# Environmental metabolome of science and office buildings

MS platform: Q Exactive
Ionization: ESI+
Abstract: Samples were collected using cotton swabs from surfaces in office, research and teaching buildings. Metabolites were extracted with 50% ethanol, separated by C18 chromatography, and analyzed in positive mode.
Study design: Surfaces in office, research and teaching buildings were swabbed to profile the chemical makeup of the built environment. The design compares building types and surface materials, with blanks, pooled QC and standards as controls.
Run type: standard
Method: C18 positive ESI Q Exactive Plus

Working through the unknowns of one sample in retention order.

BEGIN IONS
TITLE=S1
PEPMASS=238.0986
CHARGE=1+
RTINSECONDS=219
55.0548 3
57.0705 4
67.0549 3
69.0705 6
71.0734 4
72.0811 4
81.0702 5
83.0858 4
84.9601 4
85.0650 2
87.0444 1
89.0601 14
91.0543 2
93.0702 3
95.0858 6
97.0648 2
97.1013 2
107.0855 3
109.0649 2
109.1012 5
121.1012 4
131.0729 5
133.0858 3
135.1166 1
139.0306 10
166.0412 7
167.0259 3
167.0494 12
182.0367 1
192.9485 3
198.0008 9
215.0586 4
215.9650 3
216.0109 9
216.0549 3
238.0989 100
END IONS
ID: Ion formula probably C13H17ClNO+. This ion alone may not settle the call.
Fragment ions: 238.0989 precursor; 182.0367 C9H9ClNO+ (loss of C4H8); 167.0494 C9H10ClN+•; 167.0259 C9H8ClO+ (loss of C4H9N); 166.0412 C9H9ClN+ (loss of C4H8O); 139.0306 C8H8Cl+ (loss of C5H9NO); 135.1166 C10H15+ (loss of C3H2ClNO); 131.0729 C9H9N+•; 121.1012 C9H13+ (loss of C4H4ClNO); 109.1012 C8H13+ (loss of C5H4ClNO); 109.0649 C7H9O+ (loss of C6H8ClN); 107.0855 C8H11+ (loss of C5H6ClNO); 97.1013 C7H13+ (loss of C6H4ClNO); 97.0648 C6H9O+ (loss of C7H8ClN); 95.0858 C7H11+ (loss of C6H6ClNO); 93.0702 C7H9+ (loss of C6H8ClNO); 91.0543 C7H7+ (loss of C6H10ClNO); 85.0650 C5H9O+ (loss of C8H8ClN); 83.0858 C6H11+ (loss of C7H6ClNO); 81.0702 C6H9+ (loss of C7H8ClNO); 72.0811 C4H10N+ (loss of C9H7ClO); 69.0705 C5H9+ (loss of C8H8ClNO); 67.0549 C5H7+ (loss of C8H10ClNO); 57.0705 C4H9+ (loss of C9H8ClNO); 55.0548 C4H7+ (loss of C9H10ClNO)

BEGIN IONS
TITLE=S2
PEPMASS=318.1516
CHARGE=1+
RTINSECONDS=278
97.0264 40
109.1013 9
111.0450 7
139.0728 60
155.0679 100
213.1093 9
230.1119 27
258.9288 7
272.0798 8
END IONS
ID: Fragments with one fitting formula: 109.1013 C8H13+. Formula candidates: C12H25NNaO7+ (69% of fragment height). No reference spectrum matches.

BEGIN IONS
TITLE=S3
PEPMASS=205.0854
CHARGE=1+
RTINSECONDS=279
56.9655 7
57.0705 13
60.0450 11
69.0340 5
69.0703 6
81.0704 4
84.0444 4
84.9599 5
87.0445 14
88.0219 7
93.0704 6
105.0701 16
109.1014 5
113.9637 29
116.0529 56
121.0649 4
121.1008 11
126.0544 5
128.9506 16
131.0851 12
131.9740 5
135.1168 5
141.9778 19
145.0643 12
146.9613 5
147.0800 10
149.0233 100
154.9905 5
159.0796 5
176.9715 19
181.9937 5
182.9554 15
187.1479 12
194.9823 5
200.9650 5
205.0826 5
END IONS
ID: Ion formula probably C12H13O3+. This ion alone may not settle the call.
Fragment ions: 149.0233 C8H5O3+ (loss of C4H8); 147.0800 C10H11O+ (loss of C2H2O2); 145.0643 C10H9O+ (loss of C2H4O2); 131.0851 C10H11+ (loss of C2H2O3); 121.1008 C9H13+ (loss of C3O3); 121.0649 C8H9O+ (loss of C4H4O2); 105.0701 C8H9+ (loss of C4H4O3); 93.0704 C7H9+ (loss of C5H4O3); 87.0445 C4H7O2+ (loss of C8H6O); 81.0704 C6H9+ (loss of C6H4O3); 69.0703 C5H9+ (loss of C7H4O3); 69.0340 C4H5O+ (loss of C8H8O2); 57.0705 C4H9+ (loss of C8H4O3)

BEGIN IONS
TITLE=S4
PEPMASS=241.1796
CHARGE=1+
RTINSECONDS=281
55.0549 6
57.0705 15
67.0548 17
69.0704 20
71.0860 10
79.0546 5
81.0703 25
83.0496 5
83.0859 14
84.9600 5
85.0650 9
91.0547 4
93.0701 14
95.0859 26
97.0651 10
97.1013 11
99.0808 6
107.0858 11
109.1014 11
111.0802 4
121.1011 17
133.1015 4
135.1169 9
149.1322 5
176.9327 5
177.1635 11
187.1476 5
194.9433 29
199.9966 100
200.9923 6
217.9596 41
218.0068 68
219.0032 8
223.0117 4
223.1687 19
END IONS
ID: Ion formula probably C14H25O3+. This ion alone may not settle the call.

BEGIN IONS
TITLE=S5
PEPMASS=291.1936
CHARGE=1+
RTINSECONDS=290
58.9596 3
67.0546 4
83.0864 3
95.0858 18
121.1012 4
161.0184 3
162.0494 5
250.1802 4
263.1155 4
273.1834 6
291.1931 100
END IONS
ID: Mass differences fit H2O to 273.1834. Fragments with one fitting formula: 121.1012 C9H13+, 95.0858 C7H11+, 67.0546 C5H7+. Formula: undetermined. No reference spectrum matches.

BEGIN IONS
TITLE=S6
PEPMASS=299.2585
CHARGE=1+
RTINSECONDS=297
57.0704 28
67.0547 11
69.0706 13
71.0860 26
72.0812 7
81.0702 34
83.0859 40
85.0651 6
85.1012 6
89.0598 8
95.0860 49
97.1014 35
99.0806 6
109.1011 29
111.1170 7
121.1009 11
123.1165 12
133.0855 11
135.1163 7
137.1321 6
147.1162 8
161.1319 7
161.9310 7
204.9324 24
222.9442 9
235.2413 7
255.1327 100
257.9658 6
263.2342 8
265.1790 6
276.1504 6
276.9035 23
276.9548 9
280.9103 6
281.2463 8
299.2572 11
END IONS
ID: Ion formula C18H35O3+; adduct and structure open.
Fragment ions: 299.2572 precursor; 161.1319 C12H17+ (loss of C6H18O3); 147.1162 C11H15+ (loss of C7H20O3); 137.1321 C10H17+ (loss of C8H18O3); 135.1163 C10H15+ (loss of C8H20O3); 123.1165 C9H15+ (loss of C9H20O3); 121.1009 C9H13+ (loss of C9H22O3); 111.1170 C8H15+ (loss of C10H20O3); 109.1011 C8H13+ (loss of C10H22O3); 99.0806 C6H11O+; 97.1014 C7H13+; 95.0860 C7H11+; 85.1012 C6H13+; 85.0651 C5H9O+; 83.0859 C6H11+; 81.0702 C6H9+; 71.0860 C5H11+; 69.0706 C5H9+; 67.0547 C5H7+; 57.0704 C4H9+
Possible structures for C18H34O3 [M+H]+ (probability): FA 18:1+1O, CCCCCCCCC1OC1CCCCCCCC(=O)O (10%); 10-Oxooctadecanoic acid, CCCCCCCCC(=O)CCCCCCCCC(=O)O (5%); something else (85%)

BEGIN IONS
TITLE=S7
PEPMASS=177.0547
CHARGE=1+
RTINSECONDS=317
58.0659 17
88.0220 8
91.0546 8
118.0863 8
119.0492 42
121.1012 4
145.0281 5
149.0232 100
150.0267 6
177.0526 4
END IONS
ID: Ion formula C10H9O3+; adduct and structure open. A better scan would help confirm this.
Fragment ions: 149.0232 C8H5O3+ (loss of C2H4); 145.0281 C9H5O2+ (loss of CH4O); 119.0492 C8H7O+ (loss of C2H2O2); 91.0546 C7H7+ (loss of C3H2O3)

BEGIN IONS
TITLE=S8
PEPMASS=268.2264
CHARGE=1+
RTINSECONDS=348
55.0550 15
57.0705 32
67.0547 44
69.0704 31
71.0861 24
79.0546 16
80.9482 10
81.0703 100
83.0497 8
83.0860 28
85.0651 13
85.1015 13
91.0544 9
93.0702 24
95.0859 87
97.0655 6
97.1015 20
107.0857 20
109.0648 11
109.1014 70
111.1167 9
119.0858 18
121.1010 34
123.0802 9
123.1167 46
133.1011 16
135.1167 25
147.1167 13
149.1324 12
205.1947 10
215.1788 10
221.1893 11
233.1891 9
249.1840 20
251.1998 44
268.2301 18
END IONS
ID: Ion formula probably C16H30NO2+.
Fragment ions: 268.2301 precursor; 205.1947 C15H25+ (loss of CH5NO2); 149.1324 C11H17+ (loss of C5H13NO2); 147.1167 C11H15+ (loss of C5H15NO2); 135.1167 C10H15+ (loss of C6H15NO2); 133.1011 C10H13+ (loss of C6H17NO2); 123.1167 C9H15+ (loss of C7H15NO2); 123.0802 C8H11O+ (loss of C8H19NO); 121.1010 C9H13+ (loss of C7H17NO2); 119.0858 C9H11+ (loss of C7H19NO2); 111.1167 C8H15+ (loss of C8H15NO2); 109.1014 C8H13+ (loss of C8H17NO2); 109.0648 C7H9O+ (loss of C9H21NO); 107.0857 C8H11+ (loss of C8H19NO2); 97.1015 C7H13+ (loss of C9H17NO2); 97.0655 C6H9O+ (loss of C10H21NO); 95.0859 C7H11+ (loss of C9H19NO2); 93.0702 C7H9+ (loss of C9H21NO2); 91.0544 C7H7+ (loss of C9H23NO2); 85.1015 C6H13+ (loss of C10H17NO2); 85.0651 C5H9O+ (loss of C11H21NO); 83.0860 C6H11+ (loss of C10H19NO2); 83.0497 C5H7O+ (loss of C11H23NO); 81.0703 C6H9+ (loss of C10H21NO2); 79.0546 C6H7+ (loss of C10H23NO2); 71.0861 C5H11+ (loss of C11H19NO2); 69.0704 C5H9+ (loss of C11H21NO2); 67.0547 C5H7+; 57.0705 C4H9+; 55.0550 C4H7+

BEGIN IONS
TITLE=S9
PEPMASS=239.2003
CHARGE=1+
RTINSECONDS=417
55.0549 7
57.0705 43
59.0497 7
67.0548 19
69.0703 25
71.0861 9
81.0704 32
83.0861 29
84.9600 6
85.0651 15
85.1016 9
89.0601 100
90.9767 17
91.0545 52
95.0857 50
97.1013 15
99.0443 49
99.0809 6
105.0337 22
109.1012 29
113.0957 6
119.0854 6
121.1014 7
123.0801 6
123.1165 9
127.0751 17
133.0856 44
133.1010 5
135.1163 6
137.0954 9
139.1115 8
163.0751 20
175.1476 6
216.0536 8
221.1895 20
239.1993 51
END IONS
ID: Mass differences fit H2O to 221.1895. Fragments with one fitting formula: 123.1165 C9H15+, 121.1014 C9H13+, 109.1012 C8H13+, 99.0809 C6H11O+, 99.0443 C5H7O2+, 97.1013 C7H13+, 95.0857 C7H11+, 89.0601 C4H9O2+, 85.1016 C6H13+, 85.0651 C5H9O+, 83.0861 C6H11+, 81.0704 C6H9+, 71.0861 C5H11+, 69.0703 C5H9+, 67.0548 C5H7+, 59.0497 C3H7O+, 57.0705 C4H9+, 55.0549 C4H7+. Possible markers: 89.0601 (polyethylene glycol unit). Formula: undetermined. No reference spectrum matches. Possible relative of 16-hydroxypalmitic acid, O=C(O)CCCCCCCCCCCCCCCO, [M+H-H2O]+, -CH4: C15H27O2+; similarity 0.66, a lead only.

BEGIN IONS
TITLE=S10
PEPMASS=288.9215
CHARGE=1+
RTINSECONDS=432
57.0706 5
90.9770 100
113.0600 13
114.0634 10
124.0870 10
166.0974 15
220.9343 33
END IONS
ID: Reads as inorganic or metal-containing ion.

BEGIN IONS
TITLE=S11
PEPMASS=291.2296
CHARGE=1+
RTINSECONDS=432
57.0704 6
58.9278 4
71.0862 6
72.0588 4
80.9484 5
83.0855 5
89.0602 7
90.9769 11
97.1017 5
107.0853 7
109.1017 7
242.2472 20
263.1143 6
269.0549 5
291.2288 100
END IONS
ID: Fragments with one fitting formula: 109.1017 C8H13+, 97.1017 C7H13+, 89.0602 C4H9O2+, 83.0855 C6H11+, 71.0862 C5H11+, 57.0704 C4H9+. Possible markers: 89.0602 (polyethylene glycol unit). Formula: undetermined. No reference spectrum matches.

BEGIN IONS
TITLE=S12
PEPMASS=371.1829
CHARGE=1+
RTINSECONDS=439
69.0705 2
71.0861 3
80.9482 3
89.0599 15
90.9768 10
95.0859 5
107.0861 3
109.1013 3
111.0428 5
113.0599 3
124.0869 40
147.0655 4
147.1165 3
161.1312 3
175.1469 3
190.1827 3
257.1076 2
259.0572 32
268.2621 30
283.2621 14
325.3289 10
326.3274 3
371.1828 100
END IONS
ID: Ion formula probably C20H28NaO5+.
Fragment ions: 371.1828 precursor; 259.0572 C12H12NaO5+ (loss of C8H16); 147.1165 C11H15+; 147.0655 C6H11O4+; 113.0599 C6H9O2+; 111.0428 C4H8NaO2+; 109.1013 C8H13+; 107.0861 C8H11+; 95.0859 C7H11+; 71.0861 C5H11+; 69.0705 C5H9+

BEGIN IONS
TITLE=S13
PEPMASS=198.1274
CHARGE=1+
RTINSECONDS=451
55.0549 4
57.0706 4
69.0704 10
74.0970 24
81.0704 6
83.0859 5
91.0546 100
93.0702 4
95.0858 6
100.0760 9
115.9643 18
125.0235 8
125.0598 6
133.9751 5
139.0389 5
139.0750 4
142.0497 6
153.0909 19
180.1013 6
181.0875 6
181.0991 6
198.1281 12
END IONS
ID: Ion formula C14H16N+; adduct and structure open. A better scan would help confirm this.
Fragment ions: 198.1281 precursor; 95.0858 C7H11+ (loss of C7H5N); 93.0702 C7H9+ (loss of C7H7N); 91.0546 C7H7+ (loss of C7H9N); 83.0859 C6H11+ (loss of C8H5N); 81.0704 C6H9+ (loss of C8H7N); 69.0704 C5H9+ (loss of C9H7N); 57.0706 C4H9+ (loss of C10H7N); 55.0549 C4H7+ (loss of C10H9N)

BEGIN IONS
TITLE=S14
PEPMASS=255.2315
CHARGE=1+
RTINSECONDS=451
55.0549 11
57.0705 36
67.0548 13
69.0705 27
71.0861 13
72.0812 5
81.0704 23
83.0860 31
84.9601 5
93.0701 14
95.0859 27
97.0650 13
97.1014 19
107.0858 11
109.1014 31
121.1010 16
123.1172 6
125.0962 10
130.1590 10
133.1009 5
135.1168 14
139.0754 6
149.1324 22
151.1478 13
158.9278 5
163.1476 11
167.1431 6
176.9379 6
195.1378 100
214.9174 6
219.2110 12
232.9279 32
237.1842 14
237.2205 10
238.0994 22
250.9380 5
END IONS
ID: Ion formula C16H31O2+; adduct and structure open. Likely class: Fatty Acyls.
Fragment ions: 219.2110 C16H27+ (loss of 2 H2O); 167.1431 C11H19O+ (loss of C5H12O); 151.1478 C11H19+ (loss of C5H12O2); 135.1168 C10H15+ (loss of C6H16O2); 133.1009 C10H13+ (loss of C6H18O2); 125.0962 C8H13O+ (loss of C8H18O); 123.1172 C9H15+ (loss of C7H16O2); 121.1010 C9H13+ (loss of C7H18O2); 109.1014 C8H13+ (loss of C8H18O2); 107.0858 C8H11+ (loss of C8H20O2); 97.1014 C7H13+ (loss of C9H18O2); 97.0650 C6H9O+ (loss of C10H22O); 95.0859 C7H11+ (loss of C9H20O2); 93.0701 C7H9+ (loss of C9H22O2); 83.0860 C6H11+ (loss of C10H20O2); 81.0704 C6H9+ (loss of C10H22O2); 71.0861 C5H11+ (loss of C11H20O2); 69.0705 C5H9+ (loss of C11H22O2); 67.0548 C5H7+ (loss of C11H24O2); 57.0705 C4H9+ (loss of C12H22O2); 55.0549 C4H7+

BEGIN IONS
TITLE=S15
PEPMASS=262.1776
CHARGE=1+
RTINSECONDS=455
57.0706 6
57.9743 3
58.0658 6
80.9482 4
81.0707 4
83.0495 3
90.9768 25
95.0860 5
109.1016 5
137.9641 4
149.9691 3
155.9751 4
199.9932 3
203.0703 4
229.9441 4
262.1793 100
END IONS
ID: Fragments with one fitting formula: 109.1016 C8H13+, 95.0860 C7H11+, 83.0495 C5H7O+, 58.0658 C3H8N+, 57.0706 C4H9+. Formula: undetermined. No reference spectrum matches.
